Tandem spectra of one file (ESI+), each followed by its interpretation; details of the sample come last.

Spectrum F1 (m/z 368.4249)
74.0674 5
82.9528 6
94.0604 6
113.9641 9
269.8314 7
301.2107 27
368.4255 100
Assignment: Ion formula probably C25H54N+. RT = 491 s

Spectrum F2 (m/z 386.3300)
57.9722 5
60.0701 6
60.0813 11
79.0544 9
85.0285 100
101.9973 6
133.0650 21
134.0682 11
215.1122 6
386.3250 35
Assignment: Fragments with one fitting formula: 85.0285 C4H5O2+, 79.0544 C6H7+, 60.0813 C3H10N+. Often a marker: 85.0285 (the acylcarnitine marker); isomers are possible. No formula scored well. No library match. RT = 380 s

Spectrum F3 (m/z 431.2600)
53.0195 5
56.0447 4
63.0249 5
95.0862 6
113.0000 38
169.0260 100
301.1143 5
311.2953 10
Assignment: Fragments with one fitting formula: 95.0862 C7H11+. Tentative formulas, best first: C24H40NaO3S+ (72% of fragment height). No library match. RT = 458 s

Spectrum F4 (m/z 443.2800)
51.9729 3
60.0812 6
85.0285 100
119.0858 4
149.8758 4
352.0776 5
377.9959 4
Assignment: Fragments with one fitting formula: 85.0285 C4H5O2+, 60.0812 C3H10N+. Often a marker: 85.0285 (the acylcarnitine marker); isomers are possible. No formula scored well. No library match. RT = 365 s

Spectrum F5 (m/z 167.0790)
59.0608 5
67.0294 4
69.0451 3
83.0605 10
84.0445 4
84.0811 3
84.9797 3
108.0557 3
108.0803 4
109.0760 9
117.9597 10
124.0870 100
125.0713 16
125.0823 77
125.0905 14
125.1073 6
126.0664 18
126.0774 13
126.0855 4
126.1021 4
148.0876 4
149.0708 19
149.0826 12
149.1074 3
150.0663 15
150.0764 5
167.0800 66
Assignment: Fragments with one fitting formula: 126.0664 C5H8N3O+, 125.0823 C5H9N4+, 125.0713 C6H9N2O+, 83.0605 C4H7N2+. No formula scored well. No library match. RT = 703 s

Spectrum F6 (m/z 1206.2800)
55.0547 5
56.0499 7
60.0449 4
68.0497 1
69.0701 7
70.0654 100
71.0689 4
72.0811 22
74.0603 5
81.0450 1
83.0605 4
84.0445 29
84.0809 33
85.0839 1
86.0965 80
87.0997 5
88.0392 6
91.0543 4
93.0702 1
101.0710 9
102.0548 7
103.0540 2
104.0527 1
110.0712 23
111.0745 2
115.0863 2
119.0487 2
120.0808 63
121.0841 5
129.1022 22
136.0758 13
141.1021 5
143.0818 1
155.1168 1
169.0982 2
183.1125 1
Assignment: Fragments with one fitting formula: 136.0758 C8H10NO+, 129.1022 C6H13N2O+, 120.0808 C8H10N+, 110.0712 C5H8N3+, 102.0548 C4H8NO2+, 101.0710 C4H9N2O+, 88.0392 C3H6NO2+, 86.0965 C5H12N+, 84.0809 C5H10N+, 84.0445 C4H6NO+, 72.0811 C4H10N+, 70.0654 C4H8N+, 69.0701 C5H9+, 56.0499 C3H6N+. Often a marker: 120.0808 (phenylalanine immonium), 110.0712 (histidine immonium), 86.0965 (leucine or isoleucine immonium); isomers are possible. No formula scored well. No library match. RT = 275 s

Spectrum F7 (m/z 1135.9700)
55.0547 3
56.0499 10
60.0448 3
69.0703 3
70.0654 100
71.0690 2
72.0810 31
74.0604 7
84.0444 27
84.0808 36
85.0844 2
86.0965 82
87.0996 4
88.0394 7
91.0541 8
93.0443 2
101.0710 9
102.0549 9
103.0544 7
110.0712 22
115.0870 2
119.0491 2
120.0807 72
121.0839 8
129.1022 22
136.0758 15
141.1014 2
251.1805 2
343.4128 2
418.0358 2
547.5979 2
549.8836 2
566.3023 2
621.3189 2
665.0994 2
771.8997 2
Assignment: Fragments with one fitting formula: 136.0758 C8H10NO+, 129.1022 C6H13N2O+, 120.0807 C8H10N+, 110.0712 C5H8N3+, 103.0544 C8H7+, 102.0549 C4H8NO2+, 101.0710 C4H9N2O+, 91.0541 C7H7+, 88.0394 C3H6NO2+, 86.0965 C5H12N+, 84.0808 C5H10N+, 84.0444 C4H6NO+, 74.0604 C3H8NO+, 72.0810 C4H10N+, 70.0654 C4H8N+, 56.0499 C3H6N+. Often a marker: 136.0758 (tyrosine immonium), 120.0807 (phenylalanine immonium), 110.0712 (histidine immonium); isomers are possible. No formula scored well. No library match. RT = 275 s

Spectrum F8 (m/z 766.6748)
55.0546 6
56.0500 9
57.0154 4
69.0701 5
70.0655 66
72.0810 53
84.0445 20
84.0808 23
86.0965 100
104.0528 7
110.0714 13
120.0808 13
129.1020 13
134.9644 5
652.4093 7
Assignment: Fragments with one fitting formula: 120.0808 C8H10N+, 110.0714 C5H8N3+, 86.0965 C5H12N+, 84.0808 C5H10N+, 84.0445 C4H6NO+, 72.0810 C4H10N+, 70.0655 C4H8N+, 69.0701 C5H9+, 56.0500 C3H6N+, 55.0546 C4H7+. Often a marker: 86.0965 (leucine or isoleucine immonium), 84.0808 (lysine or pipecolate immonium), 84.0445 (glutamate or glutamine fragment); isomers are possible. No formula scored well. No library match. RT = 327 s

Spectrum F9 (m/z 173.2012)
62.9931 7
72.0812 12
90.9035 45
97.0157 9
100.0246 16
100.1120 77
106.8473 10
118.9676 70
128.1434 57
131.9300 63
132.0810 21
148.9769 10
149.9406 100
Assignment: Ion formula probably C10H25N2+. Some main peaks are unassigned, so the spectrum may be mixed. RT = 480 s

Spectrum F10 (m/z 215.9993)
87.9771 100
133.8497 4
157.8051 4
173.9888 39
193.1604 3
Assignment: Reads as inorganic or metal-containing ion. Confidence 0.65. RT = 629 s

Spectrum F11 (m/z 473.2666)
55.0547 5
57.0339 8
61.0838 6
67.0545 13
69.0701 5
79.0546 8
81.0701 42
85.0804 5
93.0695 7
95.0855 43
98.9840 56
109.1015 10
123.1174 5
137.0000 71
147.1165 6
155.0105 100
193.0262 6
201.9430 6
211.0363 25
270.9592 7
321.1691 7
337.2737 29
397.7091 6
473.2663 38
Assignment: Fragments with one fitting formula: 147.1165 C11H15+, 123.1174 C9H15+, 109.1015 C8H13+, 95.0855 C7H11+, 93.0695 C7H9+, 81.0701 C6H9+, 79.0546 C6H7+, 69.0701 C5H9+, 67.0545 C5H7+, 57.0339 C3H5O+. Tentative formulas, best first: C24H42O7P+ (88% of fragment height). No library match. RT = 421 s

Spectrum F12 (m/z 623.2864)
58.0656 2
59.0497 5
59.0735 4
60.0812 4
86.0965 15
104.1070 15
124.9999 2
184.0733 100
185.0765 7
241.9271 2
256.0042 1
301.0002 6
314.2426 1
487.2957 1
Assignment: Fragments with one fitting formula: 104.1070 C5H14NO+, 86.0965 C5H12N+. No formula scored well. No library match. RT = 411 s

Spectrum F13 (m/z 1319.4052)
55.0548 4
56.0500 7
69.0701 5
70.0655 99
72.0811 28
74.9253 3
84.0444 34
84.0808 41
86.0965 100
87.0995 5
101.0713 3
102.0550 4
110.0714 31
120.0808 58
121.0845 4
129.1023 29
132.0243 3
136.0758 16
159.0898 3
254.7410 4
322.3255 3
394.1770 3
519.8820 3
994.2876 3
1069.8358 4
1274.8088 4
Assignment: Fragments with one fitting formula: 136.0758 C8H10NO+, 129.1023 C6H13N2O+, 120.0808 C8H10N+, 110.0714 C5H8N3+, 86.0965 C5H12N+, 84.0808 C5H10N+, 84.0444 C4H6NO+, 72.0811 C4H10N+, 70.0655 C4H8N+, 69.0701 C5H9+, 56.0500 C3H6N+. Often a marker: 136.0758 (tyrosine immonium), 120.0808 (phenylalanine immonium), 110.0714 (histidine immonium); isomers are possible. No formula scored well. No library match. RT = 293 s

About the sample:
Species: Mus musculus
MS platform: Q Exactive
Preparation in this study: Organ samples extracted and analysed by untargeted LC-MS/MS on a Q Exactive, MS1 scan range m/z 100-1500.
Sex: female
Material: lung
Title: ABX 3D Mouse Plates 22-28
Repository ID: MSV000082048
